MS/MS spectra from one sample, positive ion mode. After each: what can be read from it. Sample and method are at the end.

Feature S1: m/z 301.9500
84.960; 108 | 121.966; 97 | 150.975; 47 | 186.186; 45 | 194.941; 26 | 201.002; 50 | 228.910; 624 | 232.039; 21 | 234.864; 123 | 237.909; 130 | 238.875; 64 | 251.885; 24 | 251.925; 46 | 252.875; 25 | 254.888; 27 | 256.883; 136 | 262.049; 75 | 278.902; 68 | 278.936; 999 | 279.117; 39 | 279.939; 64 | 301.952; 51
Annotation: Likely inorganic or metal-containing ion. Retention 271 s.

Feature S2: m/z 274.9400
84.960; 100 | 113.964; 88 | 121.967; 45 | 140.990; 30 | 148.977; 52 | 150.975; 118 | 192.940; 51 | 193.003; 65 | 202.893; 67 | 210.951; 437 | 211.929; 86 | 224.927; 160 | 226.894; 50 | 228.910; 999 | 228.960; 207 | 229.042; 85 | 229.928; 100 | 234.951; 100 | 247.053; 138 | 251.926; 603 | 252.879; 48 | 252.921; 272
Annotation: Likely inorganic or metal-containing ion. Retention 271 s.

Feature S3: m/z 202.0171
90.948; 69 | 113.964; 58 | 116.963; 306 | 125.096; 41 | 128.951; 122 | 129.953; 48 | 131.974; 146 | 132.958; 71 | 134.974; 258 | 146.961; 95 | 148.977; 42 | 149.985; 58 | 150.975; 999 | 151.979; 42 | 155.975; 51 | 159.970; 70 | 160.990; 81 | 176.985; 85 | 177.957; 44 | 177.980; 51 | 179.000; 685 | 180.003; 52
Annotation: Likely inorganic or metal-containing ion. Retention 272 s.

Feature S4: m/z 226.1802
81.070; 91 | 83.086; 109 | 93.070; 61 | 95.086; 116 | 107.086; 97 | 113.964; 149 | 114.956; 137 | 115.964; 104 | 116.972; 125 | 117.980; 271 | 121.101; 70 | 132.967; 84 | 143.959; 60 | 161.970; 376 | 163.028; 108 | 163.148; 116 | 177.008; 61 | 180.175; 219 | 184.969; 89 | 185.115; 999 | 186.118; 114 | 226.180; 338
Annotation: The ion is C13H24NO2+. Another ion of the same compound would help confirm this. Some main peaks are unassigned, so the spectrum may be mixed. Retention 274 s.

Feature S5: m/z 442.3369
99.080; 23 | 101.096; 24 | 115.076; 88 C6H11O2+ | 117.091; 999 C6H13O2+ | 118.094; 84 | 175.133; 365 C9H19O3+ | 176.137; 28 | 232.927; 66 | 233.175; 135 C12H25O4+ | 250.939; 26 | 251.186; 65 C12H27O5+ (C9H21NO3 lost) | 425.310; 138 C21H45O8+ (NH3 lost) | 426.315; 35
Annotation: [M+NH4]+ of C21H44O8, probably PPG (7), CC(O)COC(C)COC(C)COC(C)COC(C)COC(C)COC(C)CO. Likely class: Organooxygen compounds. Retention 274 s.
Chance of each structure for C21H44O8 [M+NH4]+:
PPG (7), CC(O)COC(C)COC(C)COC(C)COC(C)COC(C)COC(C)CO 75%
CC(O)COCC(C)OCC(C)OCC(C)OCC(C)OCC(C)OCC(C)O 4%
something else 21%

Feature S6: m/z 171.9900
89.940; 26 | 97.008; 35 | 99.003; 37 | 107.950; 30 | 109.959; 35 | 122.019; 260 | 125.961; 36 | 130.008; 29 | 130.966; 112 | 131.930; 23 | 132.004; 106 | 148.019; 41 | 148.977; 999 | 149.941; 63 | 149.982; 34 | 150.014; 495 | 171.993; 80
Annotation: Likely iron adduct ion: FeC2H9N2O2Na+. Retention 275 s.

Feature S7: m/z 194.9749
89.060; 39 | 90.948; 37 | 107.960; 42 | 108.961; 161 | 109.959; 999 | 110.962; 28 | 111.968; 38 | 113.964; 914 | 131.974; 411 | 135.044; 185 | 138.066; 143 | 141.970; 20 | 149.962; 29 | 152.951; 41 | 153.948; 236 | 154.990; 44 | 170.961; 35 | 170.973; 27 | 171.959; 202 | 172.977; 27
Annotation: Likely inorganic or metal-containing ion. Retention 277 s.

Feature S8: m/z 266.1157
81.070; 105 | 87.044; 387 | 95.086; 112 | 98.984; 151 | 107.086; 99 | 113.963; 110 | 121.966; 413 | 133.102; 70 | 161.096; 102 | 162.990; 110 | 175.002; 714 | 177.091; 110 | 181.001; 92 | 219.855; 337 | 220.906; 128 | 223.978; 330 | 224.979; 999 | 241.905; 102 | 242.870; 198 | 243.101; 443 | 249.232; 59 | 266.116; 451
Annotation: Not annotated. Retention 277 s.

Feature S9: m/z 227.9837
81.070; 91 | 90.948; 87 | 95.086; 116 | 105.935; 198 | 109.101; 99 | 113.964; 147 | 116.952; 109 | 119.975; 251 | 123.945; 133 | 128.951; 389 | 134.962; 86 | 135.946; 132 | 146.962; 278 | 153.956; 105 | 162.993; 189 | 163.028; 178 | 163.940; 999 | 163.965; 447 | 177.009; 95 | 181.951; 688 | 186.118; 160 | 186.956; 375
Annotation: Likely inorganic or metal-containing ion. Retention 277 s.

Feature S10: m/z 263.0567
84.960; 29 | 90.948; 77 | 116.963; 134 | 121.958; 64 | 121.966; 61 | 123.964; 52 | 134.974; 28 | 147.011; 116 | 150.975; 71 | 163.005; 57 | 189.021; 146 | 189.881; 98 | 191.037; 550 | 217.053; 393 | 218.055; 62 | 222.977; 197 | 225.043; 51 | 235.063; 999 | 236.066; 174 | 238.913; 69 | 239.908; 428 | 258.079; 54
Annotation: Precursor loses CO to 235.063, CH2O2 to 217.053. Retention 284 s.

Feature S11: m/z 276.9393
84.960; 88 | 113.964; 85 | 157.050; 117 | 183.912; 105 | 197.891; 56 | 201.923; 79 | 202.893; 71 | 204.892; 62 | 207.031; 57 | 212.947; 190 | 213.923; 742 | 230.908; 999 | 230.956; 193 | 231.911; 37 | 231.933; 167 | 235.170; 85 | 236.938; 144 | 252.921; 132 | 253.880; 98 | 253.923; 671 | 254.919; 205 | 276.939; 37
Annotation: Likely inorganic or metal-containing ion. Retention 292 s.

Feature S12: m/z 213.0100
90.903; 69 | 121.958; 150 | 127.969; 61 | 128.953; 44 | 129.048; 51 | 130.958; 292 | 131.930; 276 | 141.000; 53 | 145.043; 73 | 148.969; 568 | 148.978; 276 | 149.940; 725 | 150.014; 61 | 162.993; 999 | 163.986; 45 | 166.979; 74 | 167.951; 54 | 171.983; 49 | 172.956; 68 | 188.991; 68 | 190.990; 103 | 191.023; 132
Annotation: Likely inorganic or metal-containing ion. Retention 293 s.

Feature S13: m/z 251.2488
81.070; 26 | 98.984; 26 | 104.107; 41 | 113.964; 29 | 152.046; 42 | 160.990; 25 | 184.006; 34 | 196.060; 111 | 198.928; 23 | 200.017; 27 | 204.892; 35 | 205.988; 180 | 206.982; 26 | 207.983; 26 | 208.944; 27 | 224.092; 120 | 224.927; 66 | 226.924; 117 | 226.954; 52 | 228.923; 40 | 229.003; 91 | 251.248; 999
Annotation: No annotation. Retention 295 s.

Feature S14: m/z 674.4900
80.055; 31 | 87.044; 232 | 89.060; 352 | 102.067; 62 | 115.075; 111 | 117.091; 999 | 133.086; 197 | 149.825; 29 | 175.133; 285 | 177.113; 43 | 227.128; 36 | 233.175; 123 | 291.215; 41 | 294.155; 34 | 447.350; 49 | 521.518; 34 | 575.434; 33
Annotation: No confident match or formula. Retention 298 s.

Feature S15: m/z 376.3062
81.070; 24 | 83.086; 149 C6H11+ | 89.060; 206 | 93.070; 101 C7H9+ | 95.086; 252 C7H11+ | 97.065; 48 C6H9O+ | 107.070; 37 | 107.086; 276 C8H11+ | 109.101; 146 C8H13+ | 119.086; 40 | 121.101; 213 C9H13+ | 123.117; 21 | 125.096; 52 C8H13O+ | 133.086; 139 | 135.117; 999 C10H15+ | 136.120; 78 | 149.133; 119 C11H17+ | 151.097; 418 C6H15O4+ | 153.128; 132 C10H17O+ | 191.180; 369 C14H23+ (C6H19NO5 lost) | 192.183; 70 | 209.190; 60
Annotation: C20H42NO5+; most likely C20H38O5 as [M+NH4]+. No structure assigned. Retention 300 s.

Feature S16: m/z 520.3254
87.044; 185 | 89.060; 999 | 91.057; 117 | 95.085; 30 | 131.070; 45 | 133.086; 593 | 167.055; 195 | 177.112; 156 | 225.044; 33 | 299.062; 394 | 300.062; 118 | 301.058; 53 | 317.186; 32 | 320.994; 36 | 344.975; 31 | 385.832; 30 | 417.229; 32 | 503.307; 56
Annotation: Unassigned. Retention 302 s.

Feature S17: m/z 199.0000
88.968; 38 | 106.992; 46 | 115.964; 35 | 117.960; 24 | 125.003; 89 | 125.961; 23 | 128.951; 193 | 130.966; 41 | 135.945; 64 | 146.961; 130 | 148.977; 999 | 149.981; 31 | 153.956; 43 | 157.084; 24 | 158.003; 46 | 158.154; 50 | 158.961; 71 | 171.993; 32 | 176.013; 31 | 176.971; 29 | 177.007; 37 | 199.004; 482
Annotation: Likely inorganic or metal-containing ion. Retention 304 s.

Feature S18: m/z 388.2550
81.070; 141 C6H9+ | 83.086; 41 C6H11+ | 85.101; 147 C6H13+ | 87.044; 134 C4H7O2+ | 89.060; 999 C4H9O2+ | 90.063; 43 | 95.086; 110 C7H11+ | 101.060; 120 C5H9O2+ | 109.101; 59 C8H13+ | 111.044; 203 C6H7O2+ | 121.966; 53 | 129.054; 331 C6H9O3+ | 133.086; 666 C6H13O3+ | 134.090; 43 | 147.065; 430 C6H11O4+ | 177.112; 218 C8H17O4+ | 306.868; 135 | 324.846; 38 | 327.176; 122 | 328.179; 41 | 371.227; 289 C16H35O9+ (NH3 lost) | 372.230; 38
Annotation: [M+NH4]+ of C16H34O9; probably Octaethylene glycol, OCCOCCOCCOCCOCCOCCOCCOCCO or a near isomer. Likely class: Organooxygen compounds. Retention 306 s.
Chance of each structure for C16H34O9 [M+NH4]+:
Octaethylene glycol, OCCOCCOCCOCCOCCOCCOCCOCCO 21%
something else 79%

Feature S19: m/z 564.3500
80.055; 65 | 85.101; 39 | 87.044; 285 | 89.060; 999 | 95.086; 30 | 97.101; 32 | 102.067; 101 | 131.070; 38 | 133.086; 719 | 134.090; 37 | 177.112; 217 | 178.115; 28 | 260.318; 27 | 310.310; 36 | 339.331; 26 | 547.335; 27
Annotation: No annotation. Retention 308 s.

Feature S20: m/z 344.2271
81.070; 179 C6H9+ | 83.086; 64 C6H11+ | 87.044; 159 C4H7O2+ | 89.060; 999 C4H9O2+ | 95.085; 141 C7H11+ | 97.101; 70 C7H13+ | 109.101; 143 C8H13+ | 121.966; 310 | 123.964; 67 | 133.086; 744 C6H13O3+ | 163.075; 152 C10H11O2+ (C4H23NO6 lost) | 177.113; 211 C8H17O4+ (C6H17NO4 lost) | 234.864; 330 | 236.861; 67 | 240.231; 64 | 279.861; 68 | 284.296; 55 | 294.949; 57 | 297.871; 132 | 298.869; 169 | 327.138; 62 | 327.201; 507 C14H31O8+ (NH3 lost)
Annotation: [M+NH4]+ of C14H30O8, probably heptaethylene glycol, OCCOCCOCCOCCOCCOCCOCCO. Retention 308 s.
Chance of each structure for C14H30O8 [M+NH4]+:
heptaethylene glycol, OCCOCCOCCOCCOCCOCCOCCO 82%
something else 18%

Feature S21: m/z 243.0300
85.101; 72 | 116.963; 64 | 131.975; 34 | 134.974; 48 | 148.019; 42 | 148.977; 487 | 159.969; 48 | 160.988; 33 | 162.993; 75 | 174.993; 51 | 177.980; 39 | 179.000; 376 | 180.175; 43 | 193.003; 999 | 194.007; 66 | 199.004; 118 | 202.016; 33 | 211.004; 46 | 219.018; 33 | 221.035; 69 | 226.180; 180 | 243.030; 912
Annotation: Likely metal adduct ion. Retention 311 s.

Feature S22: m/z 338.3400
81.070; 664 C6H9+ | 83.086; 753 C6H11+ | 85.101; 231 C6H13+ | 93.070; 284 C7H9+ | 95.086; 670 C7H11+ | 97.101; 790 C7H13+ | 100.076; 259 C5H10NO+ | 107.086; 287 C8H11+ | 109.101; 504 C8H13+ | 111.117; 297 C8H15+ | 121.101; 406 C9H13+ | 129.052; 320 | 135.117; 507 C10H15+ | 149.133; 340 C11H17+ (C11H27NO lost) | 248.885; 406 | 272.867; 284 | 274.864; 732 | 290.877; 393 | 292.875; 763 | 303.304; 415 C22H39+ (H2O + NH3 lost) | 321.316; 391 C22H41O+ (NH3 lost) | 338.341; 999 C22H44NO+ precursor
Annotation: Tentative composition C22H44NO+. Retention 312 s.

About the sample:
MS platform: Q Exactive
Run type: blank
Dataset: ONR RatStudy
